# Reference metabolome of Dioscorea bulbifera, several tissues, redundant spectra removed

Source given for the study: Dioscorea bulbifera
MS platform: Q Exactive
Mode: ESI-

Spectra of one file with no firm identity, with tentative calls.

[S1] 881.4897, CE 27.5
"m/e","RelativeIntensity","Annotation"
"61.9870","21",""
"71.0125","23",""
"89.0232","18",""
"101.0233","16",""
"195.1383","11","C12H19O2-"
"205.1228","10","C13H17O2-"
"223.1335","100","C13H19O3-"
"277.2172","60","C18H29O2-"
"397.1349","47","C15H25O12-"
"415.1457","11","C15H27O13-"
-> Best ion formula, uncertain: C46H73O16-.

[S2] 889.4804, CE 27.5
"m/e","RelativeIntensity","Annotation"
"71.0126","16",""
"89.0232","14",""
"101.0233","12",""
"125.0233","8","C6H5O3-"
"171.1018","100","C9H15O3-"
"277.2172","75","C18H29O2-"
"278.2211","7",""
"379.1243","16","C15H23O11-"
"397.1353","45","C15H25O12-"
"415.1459","8","C15H27O13-"
-> Best ion formula, uncertain: C44H73O18-.

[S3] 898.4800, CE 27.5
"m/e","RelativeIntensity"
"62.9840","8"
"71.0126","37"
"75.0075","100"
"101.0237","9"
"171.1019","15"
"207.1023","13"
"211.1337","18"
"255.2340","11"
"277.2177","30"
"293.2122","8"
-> Best ion formula, uncertain: C45H72NO17-.

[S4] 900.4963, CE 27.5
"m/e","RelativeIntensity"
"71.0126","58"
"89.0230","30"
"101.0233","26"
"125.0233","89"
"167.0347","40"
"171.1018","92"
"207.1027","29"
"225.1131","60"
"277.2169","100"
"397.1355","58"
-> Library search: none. No formula scored well.

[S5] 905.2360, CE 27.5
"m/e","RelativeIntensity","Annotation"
"243.0294","8","C13H7O5-"
"255.0297","20",""
"271.0247","48",""
"272.0293","4",""
"300.0273","88","C15H8O7-•"
"301.0322","9",""
"609.1459","100","C27H29O16-"
"610.1494","12",""
-> Best ion formula, uncertain: C41H45O23-.

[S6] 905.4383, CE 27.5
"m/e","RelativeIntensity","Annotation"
"71.0125","8",""
"101.0230","5",""
"136.0520","31","C8H8O2-•"
"149.0600","7","C9H9O2-"
"165.0913","25","C10H13O2-"
"449.3271","10","C27H45O5-"
"657.3849","9","C34H57O12-"
"699.3950","7","C36H59O13-"
"861.4489","100","C42H69O18- (CO2 lost)"
"862.4523","23",""
-> Best ion formula, uncertain: C43H69O20-.

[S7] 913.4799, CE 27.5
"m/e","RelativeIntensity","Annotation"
"71.0125","15",""
"72.9917","15",""
"112.9870","20","C4HO4-"
"142.9977","35","C5H3O5-"
"174.0161","29","C6H6O6-•"
"175.0239","22","C6H7O6-"
"211.1334","100","C12H19O3-"
"255.2330","17","C16H31O2-"
"277.2173","77","C18H29O2-"
"447.2249","15","C21H35O10-"
-> Best ion formula, uncertain: C46H73O18-.

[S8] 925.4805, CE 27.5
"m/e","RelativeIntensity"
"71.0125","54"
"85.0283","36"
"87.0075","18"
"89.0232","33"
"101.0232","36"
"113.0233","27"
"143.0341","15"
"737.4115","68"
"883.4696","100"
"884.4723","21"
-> The ion is C47H73O18-.
